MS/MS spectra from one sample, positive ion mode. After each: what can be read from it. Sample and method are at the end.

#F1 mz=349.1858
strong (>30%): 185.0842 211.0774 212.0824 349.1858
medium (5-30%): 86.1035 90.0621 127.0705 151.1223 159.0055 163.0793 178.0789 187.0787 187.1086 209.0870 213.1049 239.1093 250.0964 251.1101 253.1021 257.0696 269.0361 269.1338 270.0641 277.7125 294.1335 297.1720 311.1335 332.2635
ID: Composition C14H30NaO8+; not identified further. This ion alone may not settle the call. Much of the strong signal is not assigned to this ion. tR 2.3 min.

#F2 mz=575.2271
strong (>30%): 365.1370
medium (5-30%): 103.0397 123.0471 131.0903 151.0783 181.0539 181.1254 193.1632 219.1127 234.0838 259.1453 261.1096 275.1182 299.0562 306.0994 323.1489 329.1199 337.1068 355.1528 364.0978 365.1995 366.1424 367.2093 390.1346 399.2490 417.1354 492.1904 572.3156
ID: Low-mass fragments fit 103.0397 C4H7O3+. Formula candidates: C28H35N2O11+ 0.11. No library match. tR 3.5 min.

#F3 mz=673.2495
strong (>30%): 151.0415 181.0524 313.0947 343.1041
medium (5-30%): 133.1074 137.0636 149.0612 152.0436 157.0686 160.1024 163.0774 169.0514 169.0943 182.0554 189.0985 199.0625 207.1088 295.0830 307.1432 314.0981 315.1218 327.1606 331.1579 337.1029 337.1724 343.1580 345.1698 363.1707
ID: C34H41O14+; most likely C34H40O14 as [M+H]+. No structure assigned. Estimated probability 0.88. tR 3.5 min.
Peak formulas, by exact mass: 149.0612 C9H9O2+; 151.0415 C8H7O3+; 163.0774 C10H11O2+; 169.0514 C8H9O4+; 181.0524 C9H9O4+; 199.0625 C9H11O5+; 295.0830 C14H15O7+; 307.1432 C13H23O8+; 313.0947 C14H17O8+; 315.1218 C25H15+; 327.1606 C20H23O4+; 331.1579 C19H23O5+; 343.1041 C15H19O9+; 343.1580 C20H23O5+; 363.1707 C16H27O9+

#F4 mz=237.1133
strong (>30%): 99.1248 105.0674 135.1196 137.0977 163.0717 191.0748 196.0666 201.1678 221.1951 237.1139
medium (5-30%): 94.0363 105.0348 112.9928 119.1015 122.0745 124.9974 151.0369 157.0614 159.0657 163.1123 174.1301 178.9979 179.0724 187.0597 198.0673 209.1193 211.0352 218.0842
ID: Tentative composition C11H18NaO4+. This ion alone may not settle the call. tR 3.8 min.

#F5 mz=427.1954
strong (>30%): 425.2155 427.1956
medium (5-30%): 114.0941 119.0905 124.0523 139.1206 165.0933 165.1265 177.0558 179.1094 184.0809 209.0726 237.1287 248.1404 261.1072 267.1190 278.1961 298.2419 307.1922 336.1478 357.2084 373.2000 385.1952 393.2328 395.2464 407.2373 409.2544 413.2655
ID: Composition C19H32NaO9+; not identified further. This ion alone may not settle the call. tR 3.9 min.

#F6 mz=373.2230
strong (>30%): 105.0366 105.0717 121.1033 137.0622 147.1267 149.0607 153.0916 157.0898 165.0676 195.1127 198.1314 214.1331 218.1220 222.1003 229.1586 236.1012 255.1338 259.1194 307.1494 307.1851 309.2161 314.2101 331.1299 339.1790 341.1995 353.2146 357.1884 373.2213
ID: Tentative composition C19H33O7+. This ion alone may not settle the call. Much of the strong signal is not assigned to this ion. tR 3.9 min.

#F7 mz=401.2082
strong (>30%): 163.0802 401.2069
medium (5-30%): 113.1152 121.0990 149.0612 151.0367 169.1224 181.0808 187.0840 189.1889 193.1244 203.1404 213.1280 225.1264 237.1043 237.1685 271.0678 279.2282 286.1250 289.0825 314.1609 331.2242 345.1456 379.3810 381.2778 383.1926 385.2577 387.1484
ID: Tentative composition C22H29N2O5+. This ion alone may not settle the call. tR 5.7 min.

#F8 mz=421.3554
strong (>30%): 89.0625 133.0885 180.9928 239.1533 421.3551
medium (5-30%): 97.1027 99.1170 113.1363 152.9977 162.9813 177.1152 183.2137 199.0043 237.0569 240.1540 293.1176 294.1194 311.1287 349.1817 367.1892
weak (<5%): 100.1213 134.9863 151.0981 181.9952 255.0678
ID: C23H49O6+; most likely C23H48O6 as [M+H]+. No structure assigned. Much of the strong signal is not assigned to this ion. tR 6.8 min.

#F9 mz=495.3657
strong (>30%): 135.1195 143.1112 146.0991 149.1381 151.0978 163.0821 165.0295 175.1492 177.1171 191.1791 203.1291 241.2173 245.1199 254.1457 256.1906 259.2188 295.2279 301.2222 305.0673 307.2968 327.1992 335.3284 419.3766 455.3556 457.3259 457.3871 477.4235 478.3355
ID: Tentative composition C27H52NaO6+. This ion alone may not settle the call. tR 7.9 min.

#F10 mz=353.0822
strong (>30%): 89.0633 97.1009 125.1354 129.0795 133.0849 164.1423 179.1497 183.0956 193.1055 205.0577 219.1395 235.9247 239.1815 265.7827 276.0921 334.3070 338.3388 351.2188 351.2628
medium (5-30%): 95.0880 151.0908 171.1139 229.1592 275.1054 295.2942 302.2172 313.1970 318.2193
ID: Low-mass fragments fit 97.1009 C7H13+, 95.0880 C7H11+. No formula scored well. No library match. tR 8.6 min.

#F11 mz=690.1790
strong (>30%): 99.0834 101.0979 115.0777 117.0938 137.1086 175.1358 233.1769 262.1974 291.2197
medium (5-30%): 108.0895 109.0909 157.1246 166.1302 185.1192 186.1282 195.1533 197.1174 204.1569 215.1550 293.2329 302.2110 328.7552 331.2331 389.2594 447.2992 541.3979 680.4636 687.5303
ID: Low-mass fragments fit 115.0777 C6H11O2+. No formula scored well. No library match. tR 8.9 min.

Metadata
Species: Homo sapiens
Instrument: maXis
Preparation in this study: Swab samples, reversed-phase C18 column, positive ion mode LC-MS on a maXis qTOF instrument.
Study design: Skin and body-site metabolomes of human volunteers (surfers) sampled at several body sites. Each volunteer was swabbed at up to nine body sites, allowing comparison of metabolite profiles between body sites.
Method: C18 column, positive mode, maXis
Material: skin swab, foot
Dataset: Surferbiome Morocco
Keywords: surferbiome, americangut
